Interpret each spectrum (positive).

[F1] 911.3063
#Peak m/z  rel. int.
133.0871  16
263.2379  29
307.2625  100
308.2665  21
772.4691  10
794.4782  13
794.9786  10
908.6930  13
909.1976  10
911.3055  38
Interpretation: Unknown. Elutes at 785 s.

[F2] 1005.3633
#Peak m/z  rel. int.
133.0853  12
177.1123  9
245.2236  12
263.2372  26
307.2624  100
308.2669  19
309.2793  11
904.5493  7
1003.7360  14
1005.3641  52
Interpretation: Not annotated. Elutes at 709 s.

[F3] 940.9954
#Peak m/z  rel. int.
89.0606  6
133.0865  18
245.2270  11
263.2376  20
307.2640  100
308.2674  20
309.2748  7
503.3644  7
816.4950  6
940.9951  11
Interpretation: Low-mass fragments fit 89.0606 C4H9O2+. Elutes at 639 s.

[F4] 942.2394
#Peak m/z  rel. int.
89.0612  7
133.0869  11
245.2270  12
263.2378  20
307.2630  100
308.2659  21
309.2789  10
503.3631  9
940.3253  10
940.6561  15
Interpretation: No annotation. Elutes at 652 s.

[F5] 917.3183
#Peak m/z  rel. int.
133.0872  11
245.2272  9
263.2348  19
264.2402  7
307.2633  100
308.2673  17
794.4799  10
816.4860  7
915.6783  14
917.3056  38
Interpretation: Not annotated. Elutes at 701 s.

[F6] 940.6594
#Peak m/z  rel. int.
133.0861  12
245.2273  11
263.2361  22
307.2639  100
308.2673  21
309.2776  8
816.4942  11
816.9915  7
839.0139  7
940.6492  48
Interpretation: No confident match or formula. Elutes at 783 s.

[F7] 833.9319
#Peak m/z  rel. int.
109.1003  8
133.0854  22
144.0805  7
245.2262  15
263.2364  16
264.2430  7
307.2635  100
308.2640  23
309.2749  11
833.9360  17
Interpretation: Low-mass fragments fit 144.0805 C10H10N+. Elutes at 649 s.

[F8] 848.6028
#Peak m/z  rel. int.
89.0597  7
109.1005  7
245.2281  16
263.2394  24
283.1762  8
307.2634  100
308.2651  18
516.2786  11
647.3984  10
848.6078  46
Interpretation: Low-mass fragments fit 109.1005 C8H13+, 89.0597 C4H9O2+. Elutes at 683 s.

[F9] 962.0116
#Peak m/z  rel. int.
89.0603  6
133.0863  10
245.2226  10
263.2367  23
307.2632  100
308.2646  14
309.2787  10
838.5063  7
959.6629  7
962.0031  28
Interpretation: Low-mass fragments fit 89.0603 C4H9O2+. Elutes at 694 s.

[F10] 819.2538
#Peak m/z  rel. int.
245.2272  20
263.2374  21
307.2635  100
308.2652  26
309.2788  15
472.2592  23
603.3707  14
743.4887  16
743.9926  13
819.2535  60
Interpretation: No annotation. Elutes at 785 s.

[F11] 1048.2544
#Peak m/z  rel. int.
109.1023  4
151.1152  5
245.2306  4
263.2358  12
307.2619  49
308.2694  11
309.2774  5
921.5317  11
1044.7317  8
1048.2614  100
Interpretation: Low-mass fragments fit 109.1023 C8H13+. Elutes at 775 s.

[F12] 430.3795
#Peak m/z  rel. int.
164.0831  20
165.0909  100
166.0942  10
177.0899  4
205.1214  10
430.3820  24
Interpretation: Candidate ion formulas, none certain: C27H48N3O+ (score 0.26, explains 57%). Elutes at 803 s.

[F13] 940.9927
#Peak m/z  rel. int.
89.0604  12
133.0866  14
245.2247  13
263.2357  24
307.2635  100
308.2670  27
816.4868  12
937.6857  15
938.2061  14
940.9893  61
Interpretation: Low-mass fragments fit 89.0604 C4H9O2+. Elutes at 735 s.

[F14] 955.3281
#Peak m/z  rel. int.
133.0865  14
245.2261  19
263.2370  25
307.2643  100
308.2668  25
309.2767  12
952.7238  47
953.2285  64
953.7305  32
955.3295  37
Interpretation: Unassigned. Elutes at 701 s.

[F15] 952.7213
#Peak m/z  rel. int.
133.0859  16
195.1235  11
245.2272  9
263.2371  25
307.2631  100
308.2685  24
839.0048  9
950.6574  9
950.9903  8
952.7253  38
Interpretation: Tentative composition C51H103NO12P+. Confidence 0.59. Elutes at 695 s.
Annotated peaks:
  195.1235: C8H19O5+
  245.2272: C18H29+
  952.7253: precursor

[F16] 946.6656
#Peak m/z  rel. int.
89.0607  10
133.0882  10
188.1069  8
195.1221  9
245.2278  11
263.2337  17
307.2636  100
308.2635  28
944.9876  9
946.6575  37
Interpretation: Low-mass fragments fit 89.0607 C4H9O2+. Elutes at 738 s.

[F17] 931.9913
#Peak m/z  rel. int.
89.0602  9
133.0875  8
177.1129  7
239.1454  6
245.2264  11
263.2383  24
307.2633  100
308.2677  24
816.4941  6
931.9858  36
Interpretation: Low-mass fragments fit 89.0602 C4H9O2+. Elutes at 681 s.

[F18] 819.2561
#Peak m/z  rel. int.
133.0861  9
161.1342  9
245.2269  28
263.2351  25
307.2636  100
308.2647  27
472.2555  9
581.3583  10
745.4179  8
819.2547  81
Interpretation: Not annotated. Elutes at 697 s.

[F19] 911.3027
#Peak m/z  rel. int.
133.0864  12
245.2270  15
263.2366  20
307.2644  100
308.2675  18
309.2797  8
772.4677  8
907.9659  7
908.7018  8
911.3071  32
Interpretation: Unknown. Elutes at 678 s.

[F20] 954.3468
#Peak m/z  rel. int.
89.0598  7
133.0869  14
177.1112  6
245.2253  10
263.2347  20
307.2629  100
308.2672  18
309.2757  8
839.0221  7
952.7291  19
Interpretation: Low-mass fragments fit 89.0598 C4H9O2+. Elutes at 658 s.

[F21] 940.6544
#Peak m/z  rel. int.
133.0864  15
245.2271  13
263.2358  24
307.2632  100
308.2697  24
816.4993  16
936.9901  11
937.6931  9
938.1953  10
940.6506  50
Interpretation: Not annotated. Elutes at 734 s.

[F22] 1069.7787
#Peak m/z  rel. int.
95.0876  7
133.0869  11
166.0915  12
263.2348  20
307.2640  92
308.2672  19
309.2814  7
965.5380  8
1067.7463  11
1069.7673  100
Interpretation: No confident match or formula. Elutes at 718 s.

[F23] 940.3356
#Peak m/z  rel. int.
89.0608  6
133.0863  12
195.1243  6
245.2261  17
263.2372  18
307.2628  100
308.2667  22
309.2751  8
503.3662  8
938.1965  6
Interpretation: Low-mass fragments fit 89.0608 C4H9O2+. Elutes at 647 s.

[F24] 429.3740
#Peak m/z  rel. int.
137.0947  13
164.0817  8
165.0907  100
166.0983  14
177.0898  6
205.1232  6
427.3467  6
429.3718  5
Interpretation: Likely formula C29H48O2 ([M+H]+, ion C29H49O2+). Likely class: Prenol lipids. Confidence 0.84. Elutes at 693 s.
Annotated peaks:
  165.0907: C10H13O2+
  166.0983: C10H14O2+•
  205.1232: C13H17O2+
  429.3718: precursor
Ranked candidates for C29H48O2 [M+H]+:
  Cc1c(C)c2c(c(C)c1O)CCC(C)(C=CCC(C)CCCC(C)CCCC(C)C)O2 (0.19)
  Cc1c(C)c2c(c(C)c1O)CCC(C)(CCCC(C)CCCC(C)CCC1CC1C)O2 (0.05)
  C=C(C)C(CCC(C)CCCC(C)C)CCC1(C)CCc2c(C)c(O)c(C)c(C)c2O1 (0.04)
  CCCCCCCCCCCCCC=CCC1(C)CCc2c(C)c(O)c(C)c(C)c2O1 (0.03)
  something else (0.69)

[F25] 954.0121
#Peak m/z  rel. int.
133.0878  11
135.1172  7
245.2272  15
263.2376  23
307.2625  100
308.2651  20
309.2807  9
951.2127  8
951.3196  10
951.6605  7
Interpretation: Low-mass fragments fit 135.1172 C10H15+. Elutes at 682 s.

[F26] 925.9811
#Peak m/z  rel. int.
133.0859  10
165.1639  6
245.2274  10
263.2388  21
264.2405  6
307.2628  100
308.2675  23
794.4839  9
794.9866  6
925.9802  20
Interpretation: Low-mass fragments fit 165.1639 C12H21+. Elutes at 665 s.

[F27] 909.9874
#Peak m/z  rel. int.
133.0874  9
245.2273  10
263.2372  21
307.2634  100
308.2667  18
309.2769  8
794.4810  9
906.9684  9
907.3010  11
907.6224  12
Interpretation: No annotation. Elutes at 693 s.

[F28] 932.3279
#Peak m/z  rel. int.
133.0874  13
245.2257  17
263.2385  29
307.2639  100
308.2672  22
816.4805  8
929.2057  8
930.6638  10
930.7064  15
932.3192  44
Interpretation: Not annotated. Elutes at 711 s.

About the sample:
Source given for the study: food metagenome
Mass spectrometer: maXis
Extract: ethanol
Material: food and beverage
Method: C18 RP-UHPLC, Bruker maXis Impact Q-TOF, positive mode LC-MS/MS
Data set: Global Foodomics dataset 3500
Repository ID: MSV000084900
